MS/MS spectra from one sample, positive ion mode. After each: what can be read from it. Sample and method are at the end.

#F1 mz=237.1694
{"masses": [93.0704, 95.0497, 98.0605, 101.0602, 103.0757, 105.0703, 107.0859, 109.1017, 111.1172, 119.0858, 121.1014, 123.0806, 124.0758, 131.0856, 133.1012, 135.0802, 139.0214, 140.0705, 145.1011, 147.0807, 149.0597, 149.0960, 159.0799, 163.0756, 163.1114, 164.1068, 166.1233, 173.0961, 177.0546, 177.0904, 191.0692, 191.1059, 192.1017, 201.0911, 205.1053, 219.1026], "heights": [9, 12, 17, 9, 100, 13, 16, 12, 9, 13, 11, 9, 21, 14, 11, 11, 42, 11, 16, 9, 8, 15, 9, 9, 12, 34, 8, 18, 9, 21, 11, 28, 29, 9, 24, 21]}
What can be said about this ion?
C11H25O5+; most likely C11H24O5 as [M+H]+. No structure assigned. Retention 237 s.

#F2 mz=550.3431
{"masses": [83.0497, 87.0444, 89.0602, 93.0704, 95.0496, 99.0446, 101.0600, 105.0705, 109.0653, 122.9346, 123.0808, 133.0860, 135.0807, 141.0558, 145.0860, 145.1013, 149.0954, 151.0978, 163.0745, 165.0557, 167.0699, 170.1172, 177.0905, 177.1122, 191.1058, 193.0495, 195.1223, 207.0821, 209.1151, 210.1114, 212.1175, 283.1745, 497.1603, 515.1666, 532.1904, 533.3145], "heights": [4, 8, 100, 5, 6, 4, 18, 4, 7, 4, 6, 86, 7, 4, 14, 5, 4, 4, 4, 5, 5, 6, 4, 15, 4, 4, 4, 3, 4, 4, 17, 5, 5, 7, 4, 11], "assignment": ["C5H7O+", "C4H7O2+", "C4H9O2+", "C7H9+", "C6H7O+", "C5H7O2+", "C5H9O2+", "C8H9+", "C7H9O+", "", "C8H11O+", "C6H13O3+", "C9H11O+", "", "C7H13O3+", "C11H13+", "", "", "", "C9H9O3+", "C9H11O3+", "C9H16NO2+", "C11H13O2+", "C8H17O4+", "", "", "C8H19O5+", "", "", "", "", "C12H27O7+", "", "", "", ""]}
Annotation?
[M+NH4]+ of C23H48O13; a weak lead is OCCOCCOCCOCC(COCCOCCO)(COCCOCCO)COCCOCCO or something close to it. Estimated probability 0.51. Retention 244 s.

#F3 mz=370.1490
{"masses": [89.0602, 99.0445, 101.0237, 111.0444, 113.0600, 133.0860, 141.0545, 143.0702, 145.0495, 159.0652, 185.0808, 189.0756, 203.0913, 215.1067, 229.1224, 243.1015, 243.1373, 245.1166, 261.1123, 271.0967, 271.1326, 277.1283, 289.1072, 289.1432, 299.1278, 307.1178, 307.1540, 317.1016, 317.1384, 335.1115, 335.1480, 335.1739, 352.1377, 353.1228, 353.1600, 370.1500], "heights": [46, 44, 41, 22, 22, 19, 13, 30, 100, 23, 18, 14, 20, 13, 16, 20, 18, 13, 20, 22, 27, 47, 40, 31, 20, 30, 14, 32, 39, 60, 43, 29, 15, 50, 32, 18], "assignment": ["C4H9O2+", "C5H7O2+", "C4H5O3+", "C6H7O2+", "C6H9O2+", "C6H13O3+", "C7H9O3+", "C7H11O3+", "C6H9O4+", "C7H11O4+", "C9H13O4+", "C8H13O5+", "C9H15O5+", "C14H15O2+", "C15H17O2+", "C15H15O3+", "C16H19O2+", "C15H17O3+", "C15H17O4+", "C16H15O4+ (loss of CH9NO4)", "", "C12H21O7+ (loss of C5H3NO)", "C16H17O5+ (loss of CH7NO3)", "", "", "C16H19O6+ (loss of CH5NO2)", "", "C17H17O6+ (loss of 2 H2O + NH3)", "", "", "", "", "", "C17H21O8+ (loss of NH3)", "", "C17H24NO8+ precursor"]}
Annotation?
C17H24NO8+; most likely C17H20O8 as [M+NH4]+. No structure assigned. Estimated probability 0.87. Retention 245 s.

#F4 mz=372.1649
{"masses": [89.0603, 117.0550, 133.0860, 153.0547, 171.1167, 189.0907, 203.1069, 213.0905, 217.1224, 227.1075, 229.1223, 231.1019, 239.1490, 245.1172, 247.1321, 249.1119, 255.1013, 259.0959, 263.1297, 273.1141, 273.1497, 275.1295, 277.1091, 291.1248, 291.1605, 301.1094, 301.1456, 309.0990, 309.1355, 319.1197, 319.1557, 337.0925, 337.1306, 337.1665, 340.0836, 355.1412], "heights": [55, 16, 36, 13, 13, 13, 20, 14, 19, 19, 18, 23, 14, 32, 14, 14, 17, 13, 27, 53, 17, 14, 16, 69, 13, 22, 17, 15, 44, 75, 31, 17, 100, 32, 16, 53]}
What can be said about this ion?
Ion formula C17H26NO8+; adduct and structure open. This scan alone may not settle the call. Retention 248 s.

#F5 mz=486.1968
{"masses": [95.0497, 109.0651, 159.0805, 163.0755, 173.0963, 183.1169, 217.0859, 227.1083, 239.1065, 241.1220, 253.1225, 285.1122, 295.1327, 299.1280, 313.1068, 313.1435, 323.1276, 325.1437, 327.1214, 341.1384, 345.1340, 359.1107, 359.1483, 369.1331, 373.1298, 387.1044, 387.1440, 391.1389, 397.1652, 405.1148, 405.1577, 415.1351, 423.1659, 433.1490, 451.1645, 469.1710], "heights": [22, 25, 21, 21, 22, 19, 20, 30, 24, 21, 19, 25, 23, 29, 20, 31, 30, 26, 27, 40, 29, 21, 35, 42, 28, 22, 75, 33, 19, 28, 72, 51, 20, 96, 100, 26], "assignment": ["C6H7O+", "C7H9O+", "C11H11O+", "C10H11O2+", "C12H13O+", "C14H15+", "C13H13O3+", "", "C16H15O2+", "C16H17O2+", "C17H17O2+", "", "C19H19O3+", "", "", "C19H21O4+", "C20H19O4+", "C20H21O4+", "", "C20H21O5+", "C19H21O6+", "", "C20H23O6+", "C21H21O6+", "", "", "C21H23O7+ (loss of CH9NO4)", "C20H23O8+ (loss of C2H9NO3)", "", "", "", "", "C21H27O9+ (loss of CH5NO2)", "C22H25O9+ (loss of 2 H2O + NH3)", "", "C22H29O11+ (loss of NH3)"]}
Which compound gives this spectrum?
C22H32NO11+; most likely C22H28O11 as [M+NH4]+. No structure assigned. Estimated probability 0.93. Retention 258 s.

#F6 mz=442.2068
{"masses": [211.1130, 227.1054, 241.1226, 253.1228, 255.1013, 255.1383, 257.1174, 269.1168, 271.1331, 273.1119, 283.1328, 287.1276, 297.1124, 297.1487, 299.1281, 301.1068, 301.1425, 315.1227, 315.1589, 317.1377, 325.1066, 325.1439, 333.1332, 343.1169, 343.1544, 347.1123, 361.1279, 361.1658, 371.1109, 371.1491, 379.1382, 389.1216, 389.1605, 407.1332, 407.1730, 425.1400], "heights": [14, 16, 19, 15, 19, 15, 14, 20, 14, 19, 14, 20, 22, 19, 18, 17, 19, 38, 18, 14, 18, 20, 25, 39, 47, 18, 68, 30, 23, 36, 43, 60, 47, 100, 35, 47], "assignment": ["", "", "C16H17O2+", "", "", "", "", "", "", "", "C18H19O3+", "", "C18H17O4+", "C19H21O3+", "C18H19O4+", "", "", "C18H19O5+", "C19H23O4+", "", "C19H17O5+", "C20H21O4+", "C18H21O6+", "", "C20H23O5+ (loss of CH9NO4)", "C18H19O7+ (loss of C3H13NO2)", "C19H21O7+ (loss of C2H11NO2)", "C20H25O6+ (loss of CH7NO3)", "", "C21H23O6+ (loss of H9NO3)", "C19H23O8+ (loss of C2H9NO)", "", "C21H25O7+ (loss of 2 H2O + NH3)", "", "", ""]}
What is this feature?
C21H32NO9+; most likely C21H28O9 as [M+NH4]+. No structure assigned. Estimated probability 0.91. Retention 259 s.

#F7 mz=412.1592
{"masses": [213.0908, 225.1276, 227.1069, 229.1224, 241.1228, 243.1021, 243.1386, 253.1230, 257.1166, 259.1325, 267.1377, 269.1210, 271.0972, 271.1328, 285.1123, 285.1485, 287.1280, 295.1326, 303.1228, 313.1067, 313.1435, 317.1345, 331.1172, 331.1544, 341.1011, 341.1383, 349.1280, 349.1655, 359.1117, 359.1492, 376.1413, 377.1221, 377.1606, 394.1497, 395.1334, 395.1716], "heights": [14, 14, 17, 20, 20, 14, 14, 15, 19, 14, 14, 14, 16, 21, 31, 29, 23, 16, 27, 32, 45, 14, 57, 48, 16, 31, 44, 24, 42, 75, 14, 100, 73, 22, 56, 43], "assignment": ["C14H13O2+", "C16H17O+", "C15H15O2+", "C15H17O2+", "C16H17O2+", "C15H15O3+", "C16H19O2+", "C17H17O2+", "C16H17O3+", "C16H19O3+", "C18H19O2+", "", "C16H15O4+", "C17H19O3+", "C17H17O4+", "C18H21O3+", "C17H19O4+", "", "C17H19O5+", "C18H17O5+ (loss of CH9NO4)", "", "", "C18H19O6+ (loss of CH7NO3)", "", "", "", "C18H21O7+ (loss of CH5NO2)", "", "", "", "", "", "", "C19H24NO8+ (loss of H2O)", "C19H23O9+ (loss of NH3)", ""]}
Which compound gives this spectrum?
Ion formula C19H26NO9+; adduct and structure open. Estimated probability 0.99. Retention 263 s.

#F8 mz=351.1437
{"masses": [119.0857, 133.1011, 143.0859, 145.1009, 157.1010, 159.1167, 161.0963, 163.0746, 171.1167, 173.0965, 185.0962, 187.1113, 189.0914, 199.1120, 201.0913, 201.1272, 203.1062, 213.0927, 213.1279, 227.1067, 241.1219, 243.1381, 245.1171, 259.1319, 269.1175, 269.1522, 273.1115, 287.1285, 289.1426, 305.1400, 315.1234, 315.1591, 333.1363, 333.1743, 334.1295, 351.1439], "heights": [16, 14, 14, 17, 19, 16, 16, 14, 20, 21, 18, 14, 14, 18, 15, 14, 14, 14, 18, 25, 26, 18, 18, 19, 24, 16, 14, 46, 15, 28, 29, 18, 46, 21, 13, 100], "assignment": ["C9H11+", "C10H13+", "C11H11+", "C11H13+", "C12H13+", "C12H15+", "C11H13O+", "C10H11O2+", "C13H15+", "C12H13O+", "C13H13O+", "C13H15O+", "C12H13O2+", "C14H15O+", "C13H13O2+", "C14H17O+", "C13H15O2+", "", "C15H17O+", "C15H15O2+", "C16H17O2+", "C16H19O2+", "C15H17O3+", "", "C17H17O3+ (loss of CH6O4)", "", "", "C17H19O4+ (loss of CH2O2 + H2O)", "", "", "C18H19O5+ (loss of 2 H2O)", "", "", "", "", "C18H23O7+ precursor"]}
Identity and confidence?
C18H23O7+; most likely C18H22O7 as [M+H]+. No structure assigned. Estimated probability 0.86. Retention 275 s.

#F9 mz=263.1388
{"masses": [83.0498, 87.0447, 93.0704, 101.0602, 105.0703, 107.0858, 110.0606, 111.0444, 119.0856, 124.0760, 125.0839, 129.0549, 133.1012, 143.0851, 145.1012, 152.0706, 155.0703, 157.1010, 159.1170, 161.0956, 171.1167, 173.0811, 173.0962, 175.1114, 176.1072, 189.0911, 189.1274, 199.1123, 203.1043, 204.1023, 217.0862, 217.1210, 245.0802, 245.1195, 246.1127, 263.1390], "heights": [6, 4, 4, 7, 4, 4, 6, 24, 5, 8, 5, 5, 4, 4, 4, 12, 17, 6, 3, 6, 5, 10, 4, 5, 4, 4, 4, 4, 6, 5, 4, 8, 4, 5, 4, 100], "assignment": ["C5H7O+", "C4H7O2+", "C7H9+", "C5H9O2+", "C8H9+", "C8H11+", "C6H8NO+", "C6H7O2+", "C9H11+", "C7H10NO+", "", "C6H9O3+", "C10H13+", "C11H11+", "C11H13+", "C8H10NO2+", "C8H11O3+", "C12H13+", "C12H15+", "C11H13O+", "C13H15+ (loss of CH4N2O3)", "", "C12H13O+ (loss of C2H6N2O2)", "C12H15O+ (loss of C2H4N2O2)", "C11H14NO+ (loss of C3H5NO2)", "C12H13O2+ (loss of C2H6N2O)", "C13H17O+ (loss of CH2N2O2)", "", "", "C12H14NO2+ (loss of C2H5NO)", "C13H13O3+ (loss of CH6N2)", "", "", "", "C14H16NO3+ (loss of NH3)", "C14H19N2O3+ precursor"]}
Which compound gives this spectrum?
C14H19N2O3+; most likely C14H18N2O3 as [M+H]+. No structure assigned. Estimated probability 0.76. Retention 276 s.
Ranked candidates for C14H18N2O3 [M+H]+: 24% Reposal, CCC1(C2=CC3CCC(C2)C3)C(=O)NC(=O)NC1=O; 11% Methohexital, C=CCC1(C(C)C#CCC)C(=O)NC(=O)N(C)C1=O; 65% not listed

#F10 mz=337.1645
{"masses": [107.0858, 119.0858, 143.0855, 145.1013, 157.1013, 161.0959, 171.1167, 173.0961, 175.1118, 185.0962, 187.1121, 199.1114, 201.1277, 203.1068, 213.1276, 215.1070, 217.1223, 227.1071, 227.1425, 229.1228, 231.1017, 231.1372, 245.1157, 255.1382, 259.1333, 273.1124, 273.1485, 283.1331, 291.1241, 291.1604, 301.1086, 301.1438, 319.1188, 319.1566, 320.1499, 337.1657], "heights": [24, 20, 20, 32, 31, 20, 29, 25, 21, 24, 22, 20, 18, 22, 28, 18, 24, 26, 23, 20, 26, 26, 27, 35, 24, 36, 53, 22, 37, 22, 20, 49, 53, 65, 29, 100], "assignment": ["C8H11+", "C9H11+", "C11H11+", "C11H13+", "C12H13+", "C11H13O+", "C13H15+", "C12H13O+", "C12H15O+", "C13H13O+", "C13H15O+", "C14H15O+", "C14H17O+", "C13H15O2+", "C15H17O+", "C14H15O2+", "C14H17O2+", "C15H15O2+", "C16H19O+", "C15H17O2+", "C14H15O3+", "C15H19O2+", "", "C17H19O2+ (loss of CH6O4)", "C16H19O3+ (loss of C2H6O3)", "C16H17O4+ (loss of C2H8O2)", "C17H21O3+ (loss of CH2O2 + H2O)", "C18H19O3+ (loss of 3 H2O)", "", "C17H23O4+ (loss of CH2O2)", "", "C18H21O4+ (loss of 2 H2O)", "", "", "", "C18H25O6+ precursor"]}
Identity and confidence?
C18H25O6+; most likely C18H24O6 as [M+H]+. No structure assigned. Estimated probability 0.94. Retention 287 s.

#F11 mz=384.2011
{"masses": [171.1171, 173.0960, 199.1115, 201.0910, 203.1061, 213.1276, 215.1069, 217.1227, 229.1226, 231.1379, 241.1225, 243.1019, 243.1381, 257.1175, 257.1538, 259.1329, 261.1124, 271.1333, 275.1283, 285.1127, 285.1490, 289.1075, 289.1439, 303.1231, 303.1592, 313.1071, 313.1438, 321.1337, 321.1706, 331.1175, 331.1546, 349.1281, 349.1659, 366.1589, 367.1387, 367.1768], "heights": [15, 12, 11, 13, 11, 12, 19, 12, 19, 14, 15, 17, 17, 30, 19, 18, 13, 12, 28, 28, 33, 14, 15, 65, 36, 16, 22, 51, 12, 52, 45, 100, 56, 11, 66, 27], "assignment": ["C13H15+", "C12H13O+", "C14H15O+", "C13H13O2+", "C13H15O2+", "", "", "C14H17O2+", "", "C15H19O2+", "C16H17O2+", "", "C16H19O2+", "C16H17O3+", "C17H21O2+", "C16H19O3+", "", "C17H19O3+", "C16H19O4+", "C17H17O4+ (loss of C2H13NO3)", "C18H21O3+ (loss of CH9NO4)", "C16H17O5+ (loss of C3H13NO2)", "C17H21O4+ (loss of C2H9NO3)", "C17H19O5+ (loss of C2H11NO2)", "C18H23O4+ (loss of CH7NO3)", "", "C19H21O4+ (loss of H9NO3)", "C17H21O6+ (loss of C2H9NO)", "C18H25O5+ (loss of CH5NO2)", "", "C19H23O5+ (loss of 2 H2O + NH3)", "", "C19H25O6+ (loss of H2O + NH3)", "", "", ""]}
What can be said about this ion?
C19H30NO7+; most likely C19H26O7 as [M+NH4]+. No structure assigned. Estimated probability 0.99. Retention 287 s.

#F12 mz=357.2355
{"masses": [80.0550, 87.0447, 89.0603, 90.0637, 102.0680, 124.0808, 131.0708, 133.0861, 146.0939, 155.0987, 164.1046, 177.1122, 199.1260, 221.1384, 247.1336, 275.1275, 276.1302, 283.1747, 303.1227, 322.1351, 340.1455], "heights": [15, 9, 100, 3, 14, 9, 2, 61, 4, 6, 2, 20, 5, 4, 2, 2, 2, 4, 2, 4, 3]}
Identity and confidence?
Small ions: 133.0861 C6H13O3+, 89.0603 C4H9O2+, 87.0447 C4H7O2+. Possible markers: 133.0861 (polyethylene glycol unit), 89.0603 (polyethylene glycol unit). Formula: undetermined. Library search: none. Retention 290 s.

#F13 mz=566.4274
{"masses": [79.0546, 96.0812, 113.1076, 114.0916, 208.1807, 209.1648, 210.1489, 226.1913, 227.1753, 228.1594, 321.2650, 322.2487, 339.2754, 340.2590, 341.2429, 434.3490, 435.3328, 452.3600, 453.3428, 548.4171, 566.4275], "heights": [1, 15, 8, 54, 2, 46, 1, 13, 6, 18, 4, 28, 8, 3, 6, 2, 21, 2, 6, 45, 100], "assignment": ["", "C6H10N+", "C6H13N2+", "C6H12NO+", "C12H22N3+", "C12H21N2O+", "", "C12H24N3O+", "C12H23N2O2+", "C12H22NO3+", "C18H33N4O+", "C18H32N3O2+", "C18H35N4O2+", "C18H34N3O3+", "", "", "C24H43N4O3+", "C24H46N5O3+", "C24H45N4O4+", "C30H54N5O4+ (loss of H2O)", "C30H56N5O5+ precursor"]}
Identity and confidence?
Tentatively O=C1CCCCCNC(=O)CCCCCNC(=O)CCCCCNC(=O)CCCCCNC(=O)CCCCCN1 (C30H55N5O5, [M+H]+). Estimated probability 0.58. Retention 293 s.
Ranked candidates for C30H55N5O5 [M+H]+: 58% O=C1CCCCCNC(=O)CCCCCNC(=O)CCCCCNC(=O)CCCCCNC(=O)CCCCCN1; 42% not listed

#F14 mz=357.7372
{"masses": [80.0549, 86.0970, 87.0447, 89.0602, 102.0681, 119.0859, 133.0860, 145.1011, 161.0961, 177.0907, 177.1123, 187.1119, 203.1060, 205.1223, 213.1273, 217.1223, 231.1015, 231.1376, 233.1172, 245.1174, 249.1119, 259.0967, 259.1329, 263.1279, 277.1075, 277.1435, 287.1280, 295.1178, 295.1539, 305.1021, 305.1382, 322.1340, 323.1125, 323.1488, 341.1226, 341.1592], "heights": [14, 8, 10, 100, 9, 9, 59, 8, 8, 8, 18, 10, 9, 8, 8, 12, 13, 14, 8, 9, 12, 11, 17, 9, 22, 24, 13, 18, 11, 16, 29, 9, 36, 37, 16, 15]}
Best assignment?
Small ions: 145.1011 C11H13+, 133.0860 C6H13O3+, 119.0859 C9H11+, 89.0602 C4H9O2+, 86.0970 C5H12N+. Possible markers: 133.0860 (polyethylene glycol unit), 89.0602 (polyethylene glycol unit). Formula: undetermined. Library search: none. Retention 294 s.

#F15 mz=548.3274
{"masses": [79.0546, 87.0445, 89.0603, 95.0499, 103.0760, 109.0652, 117.0549, 117.0913, 121.0649, 123.0810, 127.0758, 131.0699, 133.0860, 135.0805, 137.0601, 149.0598, 151.0756, 159.1167, 161.0813, 161.0948, 163.0758, 169.0875, 173.0955, 175.0968, 177.0909, 177.1123, 195.1019, 205.1060, 213.1271, 215.1060, 221.1386, 225.0754, 225.1284, 431.1723, 513.1805, 531.3008], "heights": [3, 12, 100, 3, 4, 3, 65, 4, 2, 3, 3, 4, 71, 4, 4, 3, 3, 2, 10, 3, 2, 3, 3, 2, 3, 19, 2, 10, 2, 4, 3, 2, 2, 3, 3, 4], "assignment": ["", "C4H7O2+", "C4H9O2+", "", "", "", "C5H9O3+", "", "", "", "", "", "C6H13O3+", "", "", "", "", "", "C7H13O4+", "", "", "", "", "", "", "C8H17O4+", "", "", "", "", "", "", "", "", "", "C23H47O13+ (loss of NH3)"]}
What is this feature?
[M+NH4]+ of C23H46O13, probably COC(=O)COCCOCCOCCOCCOCCOCCOCCOCCOCCOCCO. Estimated probability 0.70. Retention 295 s.
Ranked candidates for C23H46O13 [M+NH4]+: 70% COC(=O)COCCOCCOCCOCCOCCOCCOCCOCCOCCOCCO; 4% O=C(O)CCOCCOCCOCCOCCOCCOCCOCCOCCOCCOCCO; 26% not listed

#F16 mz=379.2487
{"masses": [80.0550, 87.0446, 89.0602, 90.0635, 102.0679, 124.0809, 131.0704, 133.0860, 134.0891, 146.0939, 155.0990, 164.1045, 177.1122, 199.1252, 221.1377, 239.1484, 269.1170, 283.1739, 297.1479, 315.1223, 315.1588, 343.1535, 361.1263, 361.1651], "heights": [14, 11, 100, 2, 13, 8, 2, 58, 2, 3, 6, 3, 20, 5, 5, 2, 2, 4, 3, 3, 4, 4, 3, 4], "assignment": ["", "C4H7O2+", "", "", "", "", "", "", "", "", "", "", "", "", "", "", "", "", "", "", "", "", "", ""]}
Identity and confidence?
Tentative composition C22H35O5+. Estimated probability 0.74. Retention 298 s.

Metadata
Source given for the study: environmental samples
Instrument: Q Exactive
Run details: method: C18 reverse phase, Q Exactive; extract: solid phase extraction (PPL), methanol elution; material: seawater dissolved organic matter; setting: reef; depth (m): 10
Data set: DOM samples from Aruba 2019
Accession: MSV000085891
